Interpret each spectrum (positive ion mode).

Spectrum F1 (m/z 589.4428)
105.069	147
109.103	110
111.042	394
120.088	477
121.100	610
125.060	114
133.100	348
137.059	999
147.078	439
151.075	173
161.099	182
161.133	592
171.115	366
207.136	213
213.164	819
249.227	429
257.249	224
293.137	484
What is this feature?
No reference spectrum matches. No confident formula. Low-mass fragments fit 161.133 C12H17+, 125.060 C7H9O2+, 105.069 C8H9+. RT 17.3 min.

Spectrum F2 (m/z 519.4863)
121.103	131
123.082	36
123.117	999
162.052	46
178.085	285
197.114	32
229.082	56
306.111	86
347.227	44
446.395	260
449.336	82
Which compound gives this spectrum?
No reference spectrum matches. Ranked ion formulas (unconfirmed): C33H63N2O2+, score 0.40. Low-mass fragments fit 123.117 C9H15+. RT 21.4 min.

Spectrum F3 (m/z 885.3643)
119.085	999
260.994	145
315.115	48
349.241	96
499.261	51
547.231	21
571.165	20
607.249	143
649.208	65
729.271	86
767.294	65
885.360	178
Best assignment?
Best ion formula, uncertain: C53H59O8P2+. RT 21.9 min.
Assigned peaks: 119.085 = C9H11+; 729.271 = C41H47O8P2+; 767.294 = C51H44O5P+; 885.360 = C53H59O8P2+ precursor
Structure candidates for C53H58O8P2 [M+H]+, most likely first: CC(C)(c1ccccc1)c1ccc(OP2(=O)OCC3(CO2)COP(=O)(Oc2ccc(C(C)(C)c4ccccc4)cc2C(C)(C)c2ccccc2)OC3)c(C(C)(C)c2ccccc2)c1 29%; not listed 71%

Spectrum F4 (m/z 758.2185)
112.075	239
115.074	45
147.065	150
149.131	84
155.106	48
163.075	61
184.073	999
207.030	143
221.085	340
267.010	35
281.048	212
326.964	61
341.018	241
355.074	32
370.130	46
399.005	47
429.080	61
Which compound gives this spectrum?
Likely siloxane background ion. This scan alone may not settle the call. RT 22.1 min.

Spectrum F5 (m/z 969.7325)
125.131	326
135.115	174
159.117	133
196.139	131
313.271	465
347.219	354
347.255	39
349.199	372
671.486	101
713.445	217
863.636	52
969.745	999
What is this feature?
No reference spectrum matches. No confident formula. Low-mass fragments fit 159.117 C12H15+, 125.131 C9H17+. RT 22.6 min.

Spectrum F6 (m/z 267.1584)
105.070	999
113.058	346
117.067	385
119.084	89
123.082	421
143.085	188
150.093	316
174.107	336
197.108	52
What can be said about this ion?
Best ion formula, uncertain: C15H23O4+. RT 23.0 min.
Assigned peaks: 105.070 = C8H9+; 113.058 = C6H9O2+; 119.084 = C9H11+; 143.085 = C11H11+

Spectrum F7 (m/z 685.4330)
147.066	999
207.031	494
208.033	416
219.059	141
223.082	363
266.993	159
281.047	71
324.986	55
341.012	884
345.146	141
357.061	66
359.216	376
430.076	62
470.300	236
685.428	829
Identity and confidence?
Best ion formula, uncertain: C42H63NaO4P+. This ion alone may not settle the call. RT 23.3 min.

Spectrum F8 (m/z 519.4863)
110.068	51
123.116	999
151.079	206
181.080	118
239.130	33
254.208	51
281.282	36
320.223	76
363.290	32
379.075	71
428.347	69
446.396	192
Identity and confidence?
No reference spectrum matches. Ranked ion formulas (unconfirmed): C33H63N2O2+, score 0.24. RT 23.4 min.

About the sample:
Source: Oldenlandia diffusa
Mass spectrometer: 6545 Q-TOF LC/MS
Preparation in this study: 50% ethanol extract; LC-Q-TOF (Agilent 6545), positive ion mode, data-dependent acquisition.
Material: herbal medicine (traditional Chinese medicine) extract
Extract: 50% ethanol
Title: TCM BHSSC 50% EtOH extract Positive ion data
Keywords: TCM, 50% EtOH extract
